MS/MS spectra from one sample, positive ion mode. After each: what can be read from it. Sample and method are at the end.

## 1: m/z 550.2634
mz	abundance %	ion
110.072	4	C5H8N3+
190.060	4
193.073	7
217.074	4
229.156	5	C11H21N2O3+
235.083	67
236.086	9
292.105	3
294.120	16
304.104	65
305.106	11
322.115	100	C13H16N5O5+
323.118	15
324.120	3
389.193	14
390.195	4
407.205	22
408.207	6
417.187	26
418.190	6
435.199	26
436.201	8
550.263	12	precursor
Interpretation: C24H36N7O8+; most likely C24H35N7O8 as [M+H]+. No structure assigned. A better scan would help confirm this. (p = 0.74). Eluted at 2.7 min.

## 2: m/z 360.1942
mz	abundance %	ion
84.047	3
98.061	4	C5H8NO+
116.071	75	C5H10NO2+
117.074	6
120.081	85	C8H10N+
121.086	8
126.056	4
148.075	3
166.087	4
167.082	35	C8H11N2O2+ (loss of C11H15NO2)
168.084	5
195.115	4	C10H15N2O2+ (loss of C9H11NO2)
201.125	5	C9H17N2O3+ (loss of C10H9NO)
217.135	100	C13H17N2O+ (loss of C6H9NO3)
218.138	12
245.130	9	C14H17N2O2+ (loss of C5H9NO2)
263.141	88	C14H19N2O3+ (loss of C5H7NO)
264.144	11
360.194	9	precursor
Interpretation: Tentatively Pro-Phe-Pro, O=C(NC(Cc1ccccc1)C(=O)N1CCCC1C(=O)O)C1CCCN1 or a related isomer (C19H25N3O4, [M+H]+). A better scan would help confirm this. (p = 0.51). Eluted at 2.9 min.
Candidates for C19H25N3O4 [M+H]+, with the chance of each: Pro-Phe-Pro, O=C(NC(Cc1ccccc1)C(=O)N1CCCC1C(=O)O)C1CCCN1, p=36%; other, p=64%

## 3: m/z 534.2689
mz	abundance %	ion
110.072	8	C5H8N3+
116.071	8	C5H10NO2+
176.084	4
221.105	24
222.108	3
223.085	7
229.155	4	C11H21N2O3+
231.086	3
249.099	55
250.102	8
278.128	8
306.121	100	C13H16N5O4+
307.122	18
391.210	45
392.213	13
419.204	23
420.207	6
534.265	5	precursor
Interpretation: C24H36N7O7+; most likely C24H35N7O7 as [M+H]+. No structure assigned. Class: Polypeptides. (p = 0.78). Eluted at 2.9 min.
Candidates for C24H35N7O7 [M+H]+, with the chance of each: CC(C)CC(NC(=O)CNC(=O)C(Cc1cnc[nH]1)NC(=O)C1CCC(=O)N1)C(=O)N1CCCC1C(=O)O (in silico), p=8%; CCC(C)C(NC(=O)CNC(=O)C(Cc1cnc[nH]1)NC(=O)C1CCC(=O)N1)C(=O)N1CCCC1C(=O)O (in silico), p=5%; other, p=87%

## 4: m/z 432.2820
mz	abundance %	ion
86.098	49	C5H12N+
89.062	71	C4H9O2+
110.071	77
116.071	24	C5H10NO2+
120.081	29	C8H10N+
129.102	34
130.050	18	C5H8NO3+
133.087	100	C6H13O3+
152.071	16	C8H10NO2+
166.061	25
169.136	18
177.113	37	C8H17O4+
180.077	19
183.151	21
197.130	23
201.123	18
213.128	20	C15H17O+
216.102	19	C13H14NO2+
221.103	20	C9H17O6+
221.142	18
233.130	22
235.121	18
253.113	21
294.146	19
298.141	17
327.203	18	C14H31O8+ (loss of C4H11NO2)
332.656	18
415.253	31	C18H39O10+ (loss of NH3)
Interpretation: Ion formula probably C18H42NO10+. A better scan would help confirm this. (p = 0.84). Eluted at 3.0 min.

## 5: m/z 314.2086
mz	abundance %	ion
84.081	6	C5H10N+
86.099	9
98.024	5	C4H4NO2+
98.098	15	C6H12N+
110.073	5
112.112	29	C7H14N+
114.093	5	C6H12NO+
116.071	9	C5H10NO2+ (loss of C10H18N2O2)
120.081	6	C8H10N+ (loss of C7H18N2O4)
127.087	10	C6H11N2O+ (loss of C9H17NO3)
129.071	5	C10H9+ (loss of C5H19N3O4)
141.102	10	C7H13N2O+ (loss of C8H15NO3)
141.140	9	C8H17N2+ (loss of C7H11NO4)
149.059	6	C9H9O2+ (loss of C6H19N3O2)
153.138	5	C9H17N2+ (loss of C6H11NO4)
155.081	16	C7H11N2O2+ (loss of C8H17NO2)
155.119	100	C8H15N2O+ (loss of C7H13NO3)
156.082	5
156.123	8
169.077	6	C11H9N2+ (loss of C4H19NO4)
169.098	9	C8H13N2O2+ (loss of C7H15NO2)
169.134	16	C9H17N2O+ (loss of C6H11NO3)
186.124	8	C8H16N3O2+ (loss of C7H12O2)
197.129	8	C10H17N2O2+ (loss of C5H11NO2)
201.125	50	C9H17N2O3+ (loss of C6H11NO)
202.126	5
256.129	6	C11H18N3O4+ (loss of C4H10)
312.143	4
Interpretation: Composition C15H28N3O4+; not identified further. Class: Carboxylic acids and derivatives. A better scan would help confirm this. (p = 0.96). Eluted at 3.0 min.

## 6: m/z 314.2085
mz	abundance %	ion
84.083	42	C5H10N+
86.096	27	C5H12N+
96.083	23
98.098	19	C6H12N+
106.896	15
110.073	25
112.089	29
112.112	43	C7H14N+
120.080	17	C8H10N+ (loss of C7H18N2O4)
127.086	25	C6H11N2O+ (loss of C9H17NO3)
129.103	25	C6H13N2O+ (loss of C9H15NO3)
138.057	16
148.098	16	C6H14NO3+ (loss of C9H14N2O)
152.069	33	C8H10NO2+ (loss of C7H18N2O2)
155.083	20	C7H11N2O2+ (loss of C8H17NO2)
155.119	100	C8H15N2O+ (loss of C7H13NO3)
156.076	16	C6H10N3O2+ (loss of C9H18O2)
157.075	15	C10H9N2+ (loss of C5H19NO4)
177.104	21
184.046	16
186.062	17
186.125	24
197.133	16
201.123	39	C9H17N2O3+ (loss of C6H11NO)
251.155	18
253.165	24
284.124	15
285.107	18
Interpretation: Composition C15H28N3O4+; not identified further. Class: Carboxylic acids and derivatives. A better scan would help confirm this. (p = 0.95). Eluted at 3.1 min.

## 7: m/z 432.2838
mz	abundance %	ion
84.046	15	C4H6NO+
86.098	25	C5H12N+
87.046	17	C4H7O2+
89.061	57	C4H9O2+
102.057	20	C4H8NO2+
116.072	37	C5H10NO2+
120.080	20	C8H10N+
126.057	17	C6H8NO2+
129.103	18
130.049	14	C5H8NO3+
133.086	100	C6H13O3+
143.118	14
171.078	15
173.130	20
175.121	15
177.115	30
183.152	18
197.128	15
199.111	25	C14H15O+
201.124	19
221.139	15	C10H21O5+
226.119	18
227.106	33	C15H15O2+
255.108	14
324.154	25
334.179	34
363.180	15
415.256	20	C18H39O10+ (loss of NH3)
Interpretation: Ion formula probably C18H42NO10+. A better scan would help confirm this. (p = 0.88). Eluted at 3.1 min.

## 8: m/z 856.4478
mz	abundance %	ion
155.083	12	C7H11N2O2+
186.125	9
214.121	7
229.156	14
230.115	19
247.131	5
256.129	8
284.126	61
285.128	8
300.156	6
314.174	7
369.214	25
370.218	5
397.211	60
398.213	11
399.221	6
468.286	9
496.281	31
497.239	7
497.283	6
610.323	15
611.319	5
643.335	100
644.337	36
645.338	8
709.394	9
853.489	4
856.446	28	precursor
Interpretation: Ion formula probably C37H62N9O14+. A better scan would help confirm this. (p = 0.68). Eluted at 3.2 min.

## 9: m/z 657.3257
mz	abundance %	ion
86.097	2	C5H12N+
129.103	2	C6H13N2O+
155.082	2
183.150	4	C10H19N2O+
195.114	2
200.141	3
211.145	3
215.141	2
217.131	2
229.156	2
244.131	2
245.115	10
308.198	3
314.176	3
330.203	3
331.208	2
332.146	2
336.155	4
427.258	17
428.260	7
459.224	2
556.278	23
557.279	6
595.325	11	C29H44N6NaO6+ (loss of CH2O3)
596.325	3
613.299	3
639.319	3	C30H44N6NaO8+ (loss of H2O)
657.326	100	precursor
Interpretation: Ion formula probably C30H46N6NaO9+. This ion alone may not settle the call. (p = 0.67). Eluted at 3.3 min.

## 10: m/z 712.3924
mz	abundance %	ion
116.070	13	C5H10NO2+
159.078	8
183.150	43	C10H19N2O+
184.154	6
187.073	13
199.107	9	C9H15N2O3+
211.145	53	C11H19N2O2+
212.149	8
215.140	11	C10H19N2O3+
217.119	73
218.123	8
228.173	7
268.167	11
286.140	12
294.184	15
312.193	100
313.196	13
355.202	6
383.194	14
409.246	11
427.257	74
428.260	22
496.276	11
498.256	7
579.315	6
597.327	31
598.331	11
712.388	7	precursor
Interpretation: Ion formula probably C32H54N7O11+. (p = 0.59). Eluted at 3.3 min.

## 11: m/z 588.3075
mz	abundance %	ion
116.072	4
120.081	12	C8H10N+
122.072	4
166.088	30	C9H12NO2+
169.135	84	C9H17N2O+
170.139	13
181.098	20	C9H13N2O2+
183.151	12	C10H19N2O+
197.130	68
198.133	6
199.109	4	C9H15N2O3+
209.093	30	C10H13N2O3+
211.144	10	C11H19N2O2+
227.104	3
229.121	6
229.157	3
243.134	4	C11H19N2O4+
261.124	4	C14H17N2O3+
263.141	100
264.145	12
326.173	44
327.175	9
374.173	6	C19H24N3O5+
375.173	3
392.182	8
473.289	7
585.301	6
588.306	12
Interpretation: C29H42N5O8+; most likely C29H41N5O8 as [M+H]+. No structure assigned. A better scan would help confirm this. (p = 0.93). Eluted at 3.4 min.
Candidates for C29H41N5O8 [M+H]+, with the chance of each: CC(C)C(NC(=O)C1CCCN1)C(=O)NC(CCC(=O)O)C(=O)N1CCCC1C(=O)NC(Cc1ccccc1)C(=O)O, p=44%; other, p=56%

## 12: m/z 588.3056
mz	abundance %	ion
86.096	18	C5H12N+
89.060	19
110.073	23
116.072	16	C5H10NO2+
133.087	41
166.087	47	C9H12NO2+
169.134	66	C9H17N2O+
177.113	17
181.101	38	C14H13+
183.150	41	C10H19N2O+
184.153	16
197.128	78	C10H17N2O2+
198.130	16
209.095	28
211.146	33
227.174	24	C12H23N2O2+
229.156	28	C11H21N2O3+
233.130	22	C13H17N2O2+
235.155	27
243.137	26	C16H19O2+
245.129	20	C14H17N2O2+
261.125	16
263.143	100	C19H19O+
264.144	20
326.172	68
326.210	30
378.165	18
588.301	23	precursor
Interpretation: C29H42N5O8+; most likely C29H41N5O8 as [M+H]+. No structure assigned. (p = 0.74). Eluted at 3.4 min.
Candidates for C29H41N5O8 [M+H]+, with the chance of each: CC(C)C(NC(=O)C1CCCN1)C(=O)NC(CCC(=O)O)C(=O)N1CCCC1C(=O)NC(Cc1ccccc1)C(=O)O, p=11%; other, p=89%

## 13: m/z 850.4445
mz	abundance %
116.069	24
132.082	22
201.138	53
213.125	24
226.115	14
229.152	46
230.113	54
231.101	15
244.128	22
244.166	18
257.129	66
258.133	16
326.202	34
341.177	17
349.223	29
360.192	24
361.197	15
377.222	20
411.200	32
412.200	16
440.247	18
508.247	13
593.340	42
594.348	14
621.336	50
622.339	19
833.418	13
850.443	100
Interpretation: Mass differences fit NH3 to 833.418. Small ions: 116.069 C5H10NO2+. Eluted at 3.7 min.

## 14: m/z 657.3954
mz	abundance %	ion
126.055	4	C6H8NO2+
171.149	6	C9H19N2O+
183.148	3
195.112	4
197.127	7
199.143	14	C10H19N2O2+
229.155	4
263.138	51	C14H19N2O3+
264.142	9
360.191	100
361.195	20
362.195	3
459.259	7
Interpretation: [M+H]+ of C34H52N6O7; probably CC(C)C(N)C(=O)NC(C(=O)NC(C(=O)N1CCCC1C(=O)N1CCCC1C(=O)NC(Cc1ccccc1)C(=O)O)C(C)C)C(C)C or a near isomer. Class: Polypeptides. (p = 0.71). Eluted at 3.9 min.
Candidates for C34H52N6O7 [M+H]+, with the chance of each: CC(C)C(N)C(=O)NC(C(=O)NC(C(=O)N1CCCC1C(=O)N1CCCC1C(=O)NC(Cc1ccccc1)C(=O)O)C(C)C)C(C)C, p=71%; other, p=29%

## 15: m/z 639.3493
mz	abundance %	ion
120.080	4	C8H10N+
132.081	43	C9H10N+
133.083	6
167.081	15	C8H11N2O2+
183.149	8	C10H19N2O+
201.139	100	C13H17N2+
202.142	18
211.144	5	C11H19N2O2+
215.138	5
217.131	4
229.134	57	C14H17N2O+
230.138	6
245.129	4	C14H17N2O2+
257.128	84	C15H17N2O2+
258.132	14
298.175	7
314.149	5
330.200	5
349.221	4
354.179	3
395.228	21
396.231	5
411.202	16
412.205	5
427.254	18
428.257	7
542.296	9	C28H40N5O6+ (loss of C5H7NO)
639.347	32	precursor
Interpretation: C33H47N6O7+; most likely C33H46N6O7 as [M+H]+. No structure assigned. (p = 0.80). Eluted at 3.9 min.

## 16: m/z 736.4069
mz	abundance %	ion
116.070	9	C5H10NO2+
132.080	9	C9H10N+
155.080	8
169.134	7	C9H17N2O+
183.148	18
200.139	10	C9H18N3O2+
201.139	31	C13H17N2+
211.145	10	C11H19N2O2+
213.123	100	C10H17N2O3+
214.126	8
229.133	21	C14H17N2O+
230.113	7
244.129	11
257.128	60
258.132	8
264.136	7
302.135	7
326.206	16
327.208	7
349.222	21
350.225	7
377.219	19
411.202	12
492.276	8
593.341	8
621.342	12
638.347	8
736.402	16	precursor
Interpretation: C38H54N7O8+; most likely C38H53N7O8 as [M+H]+. No structure assigned. A better scan would help confirm this. (p = 0.81). Eluted at 3.9 min.

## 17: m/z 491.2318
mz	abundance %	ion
104.052	4	C4H10NS+
116.071	16	C5H10NO2+
120.080	7	C8H10N+
130.065	5	C9H8N+
206.100	13
207.103	3
213.124	100	C10H17N2O3+
214.126	13
217.133	3
251.121	17
279.112	3
Interpretation: Ion formula probably C24H35N4O5S+. The call may need more than this one scan. (p = 0.63). Eluted at 3.9 min.

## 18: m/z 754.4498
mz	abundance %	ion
126.055	3
169.134	10	C9H17N2O+
197.129	31	C10H17N2O2+
229.155	3
263.140	23	C14H19N2O3+
264.142	4
296.196	41
297.200	6
360.191	100
361.195	24
362.197	4
367.269	7
393.250	4
395.264	11
396.268	3
459.260	3
492.316	5
754.451	11	precursor
Interpretation: C39H60N7O8+; most likely C39H59N7O8 as [M+H]+. No structure assigned. Class: Polypeptides. (p = 0.89). Eluted at 4.0 min.
Candidates for C39H59N7O8 [M+H]+, with the chance of each: CC(C)C(N)C(=O)N1CCCC1C(=O)NC(C(=O)NC(C(=O)N1CCCC1C(=O)N1CCCC1C(=O)NC(Cc1ccccc1)C(=O)O)C(C)C)C(C)C (in silico), p=12%; other, p=88%

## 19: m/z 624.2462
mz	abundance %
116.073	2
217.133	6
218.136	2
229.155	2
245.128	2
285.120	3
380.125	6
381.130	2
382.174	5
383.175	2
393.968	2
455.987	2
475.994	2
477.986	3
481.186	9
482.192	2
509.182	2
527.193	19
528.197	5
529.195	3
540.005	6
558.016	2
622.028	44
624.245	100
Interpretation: C29H39N5NaO7S+; most likely C29H39N5O7S as [M+Na]+. No structure assigned. Eluted at 4.0 min.

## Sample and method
Source given for the study: environmental samples
MS platform: maXis
Preparation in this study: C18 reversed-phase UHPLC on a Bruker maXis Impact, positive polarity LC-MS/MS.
Material: bacterial isolate
Setting: cave
Data set: Cave Bacteria Metabolic Profiling
Accession: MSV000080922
